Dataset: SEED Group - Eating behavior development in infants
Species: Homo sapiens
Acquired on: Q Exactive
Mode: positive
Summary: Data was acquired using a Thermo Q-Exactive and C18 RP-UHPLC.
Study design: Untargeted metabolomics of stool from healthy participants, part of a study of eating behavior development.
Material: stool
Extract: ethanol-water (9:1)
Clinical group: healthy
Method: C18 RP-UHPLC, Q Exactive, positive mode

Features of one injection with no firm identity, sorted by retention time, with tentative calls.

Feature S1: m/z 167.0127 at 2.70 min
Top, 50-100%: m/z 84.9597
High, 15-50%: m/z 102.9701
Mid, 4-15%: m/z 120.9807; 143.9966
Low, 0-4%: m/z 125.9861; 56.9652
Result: Likely inorganic or metal-containing ion.

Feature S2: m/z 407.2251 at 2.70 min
Top, 50-100%: m/z 407.2261 [C18H32N4NaO5+ (precursor)]
High, 15-50%: m/z 103.1229 [C5H15N2+]; 86.0965 [C5H12N+]
Low, 0-4%: m/z 156.1384 [C9H18NO+]; 294.2170 [C16H28N3O2+ (C2H4NNaO3 lost)]; 85.0285 [C4H5O2+]; 70.0654 [C4H8N+]; 75.0442 [C3H7O2+]; 84.0808 [C5H10N+]; 72.0810 [C4H10N+]; 252.2071 [C14H26N3O+ (C4H6NNaO4 lost)]; 114.0914 [C6H12NO+]; 100.0756; 116.0704
Result: Ion C18H32N4NaO5+, likely [M+Na]+ of C18H32N4O5; structure open. This ion alone may not settle the call.

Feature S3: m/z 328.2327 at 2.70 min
Top, 50-100%: m/z 89.0597 [C4H9O2+]; 133.0858; 179.0450
High, 15-50%: m/z 141.1021; 191.0449; 209.0556; 57.0703 [C4H9+]; 125.0344; 85.0648 [C5H9O+]
Mid, 4-15%: m/z 239.1489 [C10H23O6+ (C4H11NO lost)]; 311.2051 [C14H31O7+ (NH3 lost)]; 70.0654; 155.0452; 86.0964
Result: Tentatively CCOCCOCCOCCOCCOCCOCCO (C14H30O7, [M+NH4]+). Class: Organooxygen compounds. A better scan would help confirm this.
Possible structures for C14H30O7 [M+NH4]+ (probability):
  CCOCCOCCOCCOCCOCCOCCO, p=57%
  something else, p=43%
